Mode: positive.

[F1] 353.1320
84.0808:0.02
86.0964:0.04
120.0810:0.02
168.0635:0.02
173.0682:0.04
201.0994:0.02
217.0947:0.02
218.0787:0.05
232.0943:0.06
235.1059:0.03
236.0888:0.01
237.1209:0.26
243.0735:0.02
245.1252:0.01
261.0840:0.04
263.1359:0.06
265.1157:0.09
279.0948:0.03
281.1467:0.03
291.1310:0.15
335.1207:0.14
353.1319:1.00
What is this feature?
Best ion formula, uncertain: C14H22N2NaO7+. Confidence 0.80. RT 366 s.
Peaks:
- 84.0808 = C5H10N+
- 86.0964 = C5H12N+
- 120.0810 = C8H10N+
- 168.0635 = C6H11NNaO3+
- 173.0682 = C8H10N2NaO+
- 201.0994 = C10H14N2NaO+
- 217.0947 = C10H14N2NaO2+
- 218.0787 = C10H13NNaO3+
- 232.0943 = C11H15NNaO3+
- 235.1059 = C10H16N2NaO3+
- 236.0888 = C10H15NNaO4+
- 237.1209 = C10H18N2NaO3+
- 245.1252 = C12H18N2NaO2+
- 261.0840 = C11H14N2NaO4+ (C3H8O3 lost)
- 263.1359 = C12H20N2NaO3+ (C2H2O4 lost)
- 265.1157 = C11H18N2NaO4+ (C3H4O3 lost)
- 279.0948 = C11H16N2NaO5+ (C3H6O2 lost)
- 281.1467 = C12H22N2NaO4+ (C2O3 lost)
- 291.1310 = C13H20N2NaO4+ (CH2O3 lost)
- 335.1207 = C14H20N2NaO6+ (H2O lost)
- 353.1319 = C14H22N2NaO7+ (precursor)
